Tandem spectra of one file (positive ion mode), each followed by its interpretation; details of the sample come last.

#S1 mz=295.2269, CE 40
**>20%** 55.0551 [C4H7+] 67.0550 [C5H7+] 69.0707 [C5H9+] 71.0863 [C5H11+] 79.0551 [C6H7+] 81.0342 [C5H5O+] 81.0705 [C6H9+] 83.0862 [C6H11+] 91.0550 [C7H7+] 93.0704 [C7H9+] 95.0860 [C7H11+] 99.0810 [C6H11O+ (C12H20O2 lost)] 105.0703 [C8H9+ (C10H22O3 lost)] 107.0860 [C8H11+ (C10H20O3 lost)] 109.1016 [C8H13+ (C10H18O3 lost)] 119.0858 [C9H11+ (C9H20O3 lost)] 121.1015 [C9H13+ (C9H18O3 lost)] 135.1169 [C10H15+ (C8H16O3 lost)] 151.1120 [C10H15O+ (C8H16O2 lost)] 161.1329 [C12H17+ (C6H14O3 lost)] 179.1426 277.2159
**5-20%** 55.0187 [C3H3O+] 57.0707 [C4H9+] 83.0498 [C5H7O+] 95.0496 [C6H7O+] 97.0654 [C6H9O+ (C12H22O2 lost)] 97.1016 [C7H13+ (C11H18O3 lost)] 133.1011 [C10H13+ (C8H18O3 lost)] 147.1167 [C11H15+ (C7H16O3 lost)] 149.1327 [C11H17+ (C7H14O3 lost)] 163.1120 [C11H15O+ (C7H16O2 lost)] 172.9527 241.1951 [C18H25+ (3 H2O lost)] 256.0045 295.2279 [precursor]
Annotation: Composition C18H31O3+; not identified further. Confidence 1.00. Retention 415 s.

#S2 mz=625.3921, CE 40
**>20%** 625.3912 [precursor]
**5-20%** 122.0605
**<5%** 56.0504 67.0551 [C5H7+] 67.9061 79.0549 [C6H7+] 81.0704 [C6H9+] 83.0110 [C2H4NaO2+] 95.0497 [C6H7O+] 106.0655 111.0420 [C4H8NaO2+] 127.0366 [C4H8NaO3+] 139.0733 [C6H12NaO2+] 140.0706 141.0522 [C5H10NaO3+] 152.0711 155.0683 [C6H12NaO3+] 171.0632 [C6H12NaO4+] 183.0997 [C8H16NaO3+] 185.0780 188.0911 199.0947 [C8H16NaO4+] 215.0889 [C8H16NaO5+] 220.0368 [C11H8O5+•] 243.1204 [C10H20NaO5+] 259.1165 [C10H20NaO6+] 271.1512 287.1472 [C12H24NaO6+] 303.1413 [C12H24NaO7+] 347.1675 [C14H28NaO8+] 375.1994 [C16H32NaO8+] 391.1928 513.2672 [C24H42NaO10+ (C8H16 lost)] 542.3248 553.2967 572.3380
Annotation: Tentative composition C32H58NaO10+. Confidence 0.59. Retention 417 s.
Candidates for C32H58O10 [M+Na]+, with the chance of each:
- Igepal CA, CC(C)(C)CC(C)(C)c1ccc(OCCOCCOCCOCCOCCOCCOCCOCCOCCO)cc1, p=40%
- CCCCCCCCc1ccc(OCCOCCOCCOCCOCCOCCOCCOCCOCCO)cc1, p=5%
- something else, p=55%

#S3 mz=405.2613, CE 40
**>20%** 405.2618 [precursor]
**<5%** 81.0706 [C6H9+] 83.0111 [C2H4NaO2+] 95.0858 [C7H11+] 107.0858 [C8H11+] 127.0368 [C4H8NaO3+] 145.1016 [C11H13+] 155.0677 [C6H12NaO3+] 171.0633 [C6H12NaO4+] 184.0732 [C9H12O4+•] 293.1368 [C14H22NaO5+ (C8H16 lost)] 309.2575 355.2634 373.2718
Annotation: [M+Na]+ of C22H38O5; best candidate, uncertain: Triton X-45(n=4), CC(C)(C)CC(C)(C)c1ccc(OCCOCCOCCOCCO)cc1. Confidence 0.54. Retention 422 s.
Candidates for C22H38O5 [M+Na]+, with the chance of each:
- Triton X-45(n=4), CC(C)(C)CC(C)(C)c1ccc(OCCOCCOCCOCCO)cc1, p=54%
- CCCCCC(C)(C)c1ccc(OCCOCCOCCOCCO)cc1, p=6%
- something else, p=40%

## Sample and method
Organism or sample type: Mus musculus
MS platform: ABI Sciex 5600 TripleTOF
Study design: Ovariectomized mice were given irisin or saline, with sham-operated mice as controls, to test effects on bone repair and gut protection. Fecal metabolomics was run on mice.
Treatment: ovariectomy plus saline injection
Material: Feces
Sample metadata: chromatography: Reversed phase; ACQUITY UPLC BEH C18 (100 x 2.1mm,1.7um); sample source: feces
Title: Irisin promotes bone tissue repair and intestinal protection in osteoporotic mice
